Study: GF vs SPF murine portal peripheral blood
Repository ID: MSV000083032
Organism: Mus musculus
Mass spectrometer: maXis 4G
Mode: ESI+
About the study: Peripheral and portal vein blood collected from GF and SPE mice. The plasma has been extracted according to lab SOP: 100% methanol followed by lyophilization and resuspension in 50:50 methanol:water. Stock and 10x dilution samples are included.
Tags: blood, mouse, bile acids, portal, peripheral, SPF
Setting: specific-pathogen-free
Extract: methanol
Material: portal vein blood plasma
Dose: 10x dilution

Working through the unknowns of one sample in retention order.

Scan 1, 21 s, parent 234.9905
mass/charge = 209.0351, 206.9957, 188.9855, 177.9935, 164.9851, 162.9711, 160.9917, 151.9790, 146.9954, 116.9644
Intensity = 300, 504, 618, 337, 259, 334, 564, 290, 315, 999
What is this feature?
Precursor loses CO to 206.9957, CH2O2 to 188.9855, C2H2O3 to 160.9917. Candidate ion formulas, none certain: C7H7O7S+ 0.28. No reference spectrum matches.

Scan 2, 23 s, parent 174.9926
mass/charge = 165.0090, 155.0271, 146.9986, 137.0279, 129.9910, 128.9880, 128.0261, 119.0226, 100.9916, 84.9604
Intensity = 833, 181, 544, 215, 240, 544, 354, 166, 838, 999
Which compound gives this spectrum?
Precursor loses CO to 146.9986, CH2O2 to 128.9880, C2H2O3 to 100.9916. No confident formula. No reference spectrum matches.

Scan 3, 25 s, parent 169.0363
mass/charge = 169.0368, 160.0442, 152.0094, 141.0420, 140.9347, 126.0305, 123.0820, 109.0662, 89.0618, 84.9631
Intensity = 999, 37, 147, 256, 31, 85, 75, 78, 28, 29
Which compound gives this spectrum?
Likely Uric acid, O=c1[nH]c(=O)c2[nH]c(O)nc2[nH]1 (C5H4N4O3, [M+H]+).
Peaks: 169.0368 = precursor; 141.0420 = C4H5N4O2+ (CO lost); 126.0305 = C4H4N3O2+ (HNCO lost)
Candidates for C5H4N4O3 [M+H]+, with the chance of each: 0.71 Uric acid, O=c1[nH]c(=O)c2[nH]c(O)nc2[nH]1; 0.29 none of these
